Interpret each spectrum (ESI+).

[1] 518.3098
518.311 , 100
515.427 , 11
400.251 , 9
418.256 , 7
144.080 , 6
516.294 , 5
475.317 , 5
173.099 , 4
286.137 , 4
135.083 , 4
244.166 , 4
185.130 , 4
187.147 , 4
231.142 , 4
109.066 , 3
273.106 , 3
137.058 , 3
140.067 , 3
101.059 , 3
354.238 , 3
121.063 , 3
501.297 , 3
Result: No formula scored well. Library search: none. tR 4.4 min.

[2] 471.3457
299.258 , 100 [C18H35O3+]
300.264 , 21
161.133 , 16 [C12H17+]
187.147 , 16
189.164 , 14 [C14H21+]
201.163 , 12 [C15H21+]
123.116 , 12 [C9H15+]
121.102 , 9 [C9H13+]
149.134 , 9
175.150 , 9
149.095 , 8
173.133 , 7 [C13H17+]
469.327 , 7
209.075 , 7
191.179 , 6 [C14H23+]
123.042 , 6
155.008 , 6
177.161 , 6
267.121 , 5
147.117 , 5 [C11H15+]
215.181 , 5 [C16H23+]
341.158 , 5
Result: Ion formula probably C30H47O4+. tR 6.1 min.

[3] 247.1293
128.070 , 100 [C6H10NO2+]
188.092 , 76 [C8H14NO4+ (C2H5NO lost)]
116.071 , 75 [C5H10NO2+]
130.085 , 34
170.081 , 29 [C8H12NO3+ (C2H7NO2 lost)]
98.061 , 21
110.060 , 16 [C6H8NO+]
99.044 , 16 [C5H7O2+]
187.105 , 16
100.076 , 11 [C5H10NO+]
127.085 , 9
129.074 , 9
117.071 , 8 [C9H9+]
101.059 , 8
109.068 , 7
115.087 , 7 [C5H11N2O+]
73.014 , 6
112.075 , 6
70.063 , 6
150.094 , 6
158.078 , 6
185.080 , 6
Result: Ion formula probably C10H19N2O5+. Class: Carboxylic acids and derivatives. tR 0.7 min.

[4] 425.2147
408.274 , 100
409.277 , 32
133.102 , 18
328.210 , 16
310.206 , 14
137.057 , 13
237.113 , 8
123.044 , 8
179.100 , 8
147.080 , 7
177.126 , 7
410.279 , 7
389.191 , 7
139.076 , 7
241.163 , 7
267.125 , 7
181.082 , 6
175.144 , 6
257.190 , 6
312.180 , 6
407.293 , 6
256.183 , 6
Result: Ion formula probably C20H34NaO8+. The call may need more than this one scan. Much of the strong signal is not assigned to this ion. tR 5.0 min.

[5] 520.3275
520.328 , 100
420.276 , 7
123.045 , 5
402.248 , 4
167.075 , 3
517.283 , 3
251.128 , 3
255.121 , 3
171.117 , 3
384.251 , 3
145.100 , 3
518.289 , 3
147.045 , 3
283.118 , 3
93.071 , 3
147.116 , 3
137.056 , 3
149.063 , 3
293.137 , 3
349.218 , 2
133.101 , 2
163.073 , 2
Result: Ion formula probably C29H46NO7+. tR 4.3 min.

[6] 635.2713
305.148 , 100
287.137 , 39
452.219 , 32 [C25H30N3O5+]
450.203 , 23 [C25H28N3O5+]
148.075 , 17 [C9H10NO+]
140.070 , 17 [C7H10NO2+]
311.134 , 16 [C12H23O9+]
591.281 , 14 [C32H39N4O7+ (CO2 lost)]
451.207 , 14 [C22H31N2O8+]
347.126 , 12 [C17H19N2O6+]
592.276 , 9
619.271 , 9
319.129 , 9 [C16H19N2O5+]
337.118 , 8 [C19H17N2O4+]
306.152 , 8
123.044 , 8
142.088 , 8
329.157 , 7 [C11H25N2O9+]
273.122 , 7
432.191 , 7 [C25H26N3O4+]
632.296 , 7
478.183 , 7 [C22H28N3O9+]
Result: C33H39N4O9+; most likely C33H38N4O9 as [M+H]+. No structure assigned. tR 3.5 min.

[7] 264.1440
150.055 , 100 [C8H8NO2+]
200.128 , 56 [C10H18NO3+ (CH2O2 + H2O lost)]
122.062 , 20
166.072 , 19 [C5H12NO5+ (C6H10O lost)]
136.061 , 18 [C4H10NO4+]
228.123 , 17 [C11H18NO4+ (2 H2O lost)]
182.119 , 17 [C10H16NO2+ (CH6O4 lost)]
199.088 , 16
245.091 , 12
128.107 , 11 [C7H14NO+]
149.048 , 11 [C8H7NO2+•]
144.063 , 10
131.058 , 10
201.133 , 9
244.098 , 8
130.064 , 8 [C9H8N+]
180.103 , 8
157.076 , 8
94.065 , 8 [C6H8N+]
144.050 , 7
158.064 , 7
262.107 , 7
Result: Ion formula probably C11H22NO6+. tR 0.5 min.

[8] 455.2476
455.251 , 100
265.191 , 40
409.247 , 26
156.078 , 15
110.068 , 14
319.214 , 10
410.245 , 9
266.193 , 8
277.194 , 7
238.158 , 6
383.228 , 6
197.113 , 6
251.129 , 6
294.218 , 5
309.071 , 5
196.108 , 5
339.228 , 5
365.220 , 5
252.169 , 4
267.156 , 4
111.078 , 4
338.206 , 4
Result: Neutral losses: C8H13NO5 to 252.169. No formula scored well. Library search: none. tR 3.3 min.

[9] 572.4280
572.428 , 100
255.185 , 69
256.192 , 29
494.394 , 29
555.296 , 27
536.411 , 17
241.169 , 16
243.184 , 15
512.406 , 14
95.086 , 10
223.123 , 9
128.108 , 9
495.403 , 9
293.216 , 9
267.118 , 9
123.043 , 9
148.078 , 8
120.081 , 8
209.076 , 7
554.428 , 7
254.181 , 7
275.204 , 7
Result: Neutral losses: C2H4O2 to 512.406. Small ions: 120.081 C8H10N+, 95.086 C7H11+. No formula scored well. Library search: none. tR 4.4 min.

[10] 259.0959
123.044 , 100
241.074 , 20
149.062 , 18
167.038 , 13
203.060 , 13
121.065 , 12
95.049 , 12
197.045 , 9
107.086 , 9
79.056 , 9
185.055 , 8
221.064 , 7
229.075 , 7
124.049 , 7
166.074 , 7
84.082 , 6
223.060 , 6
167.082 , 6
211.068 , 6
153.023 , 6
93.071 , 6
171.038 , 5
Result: Small ions: 121.065 C8H9O+, 107.086 C8H11+, 95.049 C6H7O+. Ranked ion formulas (unconfirmed): C15H15O4+, score 0.17. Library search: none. tR 4.0 min.

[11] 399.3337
399.334 , 100 [precursor]
312.254 , 53 [C18H34NO3+ (C3H9N3 lost)]
336.266 , 20 [C19H34N3O2+ (C2H9NO lost)]
313.258 , 13
294.243 , 12 [C18H32NO2+]
114.103 , 10 [C5H12N3+]
293.262 , 9
204.176 , 7
382.305 , 6
109.100 , 6
311.272 , 6
95.086 , 5 [C7H11+]
115.086 , 5 [C5H11N2O+]
177.162 , 5
240.196 , 5 [C14H26NO2+]
354.275 , 5 [C19H36N3O3+ (C2H7N lost)]
163.148 , 4 [C12H19+]
337.272 , 4
397.253 , 4
123.045 , 4
107.086 , 3 [C8H11+]
97.068 , 3
Result: C21H43N4O3+; most likely C21H42N4O3 as [M+H]+. No structure assigned. tR 4.4 min.

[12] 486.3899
486.390 , 100 [precursor]
185.165 , 22 [C10H21N2O+]
468.378 , 13
114.091 , 12 [C6H12NO+]
338.266 , 7 [C15H36N3O5+]
469.385 , 7
356.283 , 6 [C23H36N2O+•]
202.189 , 5
126.128 , 4 [C8H16N+]
357.281 , 4 [C24H37O2+]
368.279 , 4 [C21H38NO4+]
484.380 , 4
107.087 , 3
320.260 , 3
169.133 , 3 [C9H17N2O+]
427.349 , 3
244.204 , 3
181.082 , 3 [C5H13N2O5+]
131.117 , 3
409.341 , 2
147.116 , 2
159.119 , 2
Result: C26H52N3O5+; most likely C26H51N3O5 as [M+H]+. No structure assigned. tR 4.3 min.

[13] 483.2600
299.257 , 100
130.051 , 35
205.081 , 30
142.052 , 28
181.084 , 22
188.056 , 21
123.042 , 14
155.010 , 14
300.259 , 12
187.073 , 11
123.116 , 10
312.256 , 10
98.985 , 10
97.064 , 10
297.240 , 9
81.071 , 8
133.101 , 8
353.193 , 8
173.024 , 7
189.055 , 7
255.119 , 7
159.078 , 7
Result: Small ions: 133.101 C10H13+, 130.051 C5H8NO3+. No formula scored well. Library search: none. tR 5.7 min.

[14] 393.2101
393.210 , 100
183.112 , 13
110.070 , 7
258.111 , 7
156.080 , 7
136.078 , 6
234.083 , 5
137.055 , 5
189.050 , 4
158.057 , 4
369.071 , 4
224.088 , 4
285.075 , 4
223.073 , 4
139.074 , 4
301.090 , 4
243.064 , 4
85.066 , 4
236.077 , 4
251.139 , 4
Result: Composition C16H34NaO9+; not identified further. Another ion of the same compound would help confirm this. tR 3.0 min.

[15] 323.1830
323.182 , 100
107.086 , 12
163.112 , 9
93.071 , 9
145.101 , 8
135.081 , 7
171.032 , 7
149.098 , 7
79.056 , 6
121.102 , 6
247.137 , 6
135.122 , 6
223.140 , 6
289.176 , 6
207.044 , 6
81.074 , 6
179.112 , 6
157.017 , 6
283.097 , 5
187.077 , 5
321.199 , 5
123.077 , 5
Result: Ion formula probably C16H28NaO5+. Another ion of the same compound would help confirm this. tR 4.7 min.

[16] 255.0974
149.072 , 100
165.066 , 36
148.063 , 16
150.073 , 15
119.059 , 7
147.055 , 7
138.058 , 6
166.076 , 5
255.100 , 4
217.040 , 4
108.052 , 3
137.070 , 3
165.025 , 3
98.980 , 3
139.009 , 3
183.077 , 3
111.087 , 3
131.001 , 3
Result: Ranked ion formulas (unconfirmed): C11H15N2O5+, score 0.51. Under C11H15N2O5+: peaks explained: 165.066 C8H9N2O2+, 149.072 C8H9N2O+, 147.055 C8H7N2O+. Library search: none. tR 1.4 min.

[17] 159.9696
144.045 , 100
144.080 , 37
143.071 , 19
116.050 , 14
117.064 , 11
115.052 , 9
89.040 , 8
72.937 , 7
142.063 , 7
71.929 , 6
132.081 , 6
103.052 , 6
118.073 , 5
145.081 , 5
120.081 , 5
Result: No formula scored well. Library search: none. tR 1.5 min.

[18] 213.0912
91.054 , 100 [C7H7+]
165.070 , 52 [C13H9+ (CH4O2 lost)]
152.063 , 47 [C12H8+•]
177.072 , 31
119.050 , 28 [C8H7O+ (C6H6O lost)]
120.056 , 24 [C8H8O+•]
107.050 , 23 [C7H7O+]
167.086 , 23 [C13H11+ (CH2O2 lost)]
166.075 , 22
157.065 , 19 [C11H9O+ (C3H4O lost)]
153.070 , 18 [C12H9+ (C2H4O2 lost)]
194.072 , 16
176.065 , 15
195.077 , 14
169.064 , 14
178.076 , 12
115.056 , 10
141.070 , 9 [C11H9+ (C3H4O2 lost)]
151.056 , 8
90.903 , 7
79.055 , 7 [C6H7+]
145.064 , 7
Result: C14H13O2+; most likely C14H12O2 as [M+H]+. No structure assigned. tR 3.9 min.
Structure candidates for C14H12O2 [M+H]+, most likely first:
3-[(E)-2-(4-hydroxyphenyl)ethenyl]phenol, Oc1ccc(C=Cc2cccc(O)c2)cc1 0.08
stilbene-4,4'-diol, Oc1ccc(C=Cc2ccc(O)cc2)cc1 0.07
none of these 0.85

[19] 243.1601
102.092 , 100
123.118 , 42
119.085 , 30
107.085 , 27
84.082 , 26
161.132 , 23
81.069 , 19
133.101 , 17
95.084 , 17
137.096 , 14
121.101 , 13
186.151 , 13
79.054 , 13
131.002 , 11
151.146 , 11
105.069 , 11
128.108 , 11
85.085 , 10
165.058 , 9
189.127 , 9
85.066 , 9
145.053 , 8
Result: Small ions: 137.096 C9H13O+, 123.118 C9H15+, 121.101 C9H13+, 81.069 C6H9+, 79.054 C6H7+. No formula scored well. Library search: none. tR 2.6 min.

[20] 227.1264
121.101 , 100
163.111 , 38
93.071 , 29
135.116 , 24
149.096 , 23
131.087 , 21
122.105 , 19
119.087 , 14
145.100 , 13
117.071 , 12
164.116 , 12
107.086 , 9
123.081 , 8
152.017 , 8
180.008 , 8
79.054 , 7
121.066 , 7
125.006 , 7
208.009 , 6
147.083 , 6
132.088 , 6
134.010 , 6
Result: Neutral losses: CH2O2 + H2O to 163.111. Small ions: 123.081 C8H11O+, 121.101 C9H13+, 107.086 C8H11+, 79.054 C6H7+. No formula scored well. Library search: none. tR 3.1 min.

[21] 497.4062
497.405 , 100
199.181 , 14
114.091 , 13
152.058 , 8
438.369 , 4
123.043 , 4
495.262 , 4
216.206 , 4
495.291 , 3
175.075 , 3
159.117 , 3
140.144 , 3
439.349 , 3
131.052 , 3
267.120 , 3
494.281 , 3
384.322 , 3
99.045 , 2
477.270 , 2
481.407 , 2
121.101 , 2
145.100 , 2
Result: Small ions: 159.117 C12H15+, 140.144 C9H18N+, 121.101 C9H13+. No formula scored well. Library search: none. tR 3.8 min.

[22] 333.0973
241.087 , 100 [C15H13O3+ (C2H4O4 lost)]
269.079 , 27
223.076 , 25 [C15H11O2+]
242.089 , 24
287.090 , 21
171.081 , 16 [C12H11O+]
195.081 , 16 [C14H11O+]
226.064 , 11 [C14H10O3+•]
158.079 , 10
213.092 , 10 [C14H13O2+]
198.066 , 9
123.043 , 9
107.049 , 9 [C7H7O+]
163.040 , 9 [C9H7O3+]
259.058 , 8
224.082 , 8
130.066 , 8
110.072 , 8
147.047 , 7
239.072 , 7
149.061 , 7
243.097 , 6
Result: Ion formula probably C17H17O7+. A better scan would help confirm this. tR 3.1 min.

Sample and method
Organism: Ceratotherium simum simum
Mass spectrometer: maXis
Study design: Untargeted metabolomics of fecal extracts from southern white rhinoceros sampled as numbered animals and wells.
Extract: methanol
Method: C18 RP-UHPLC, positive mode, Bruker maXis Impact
Material: feces
Study: SD Zoo - TheWilds - Maxis
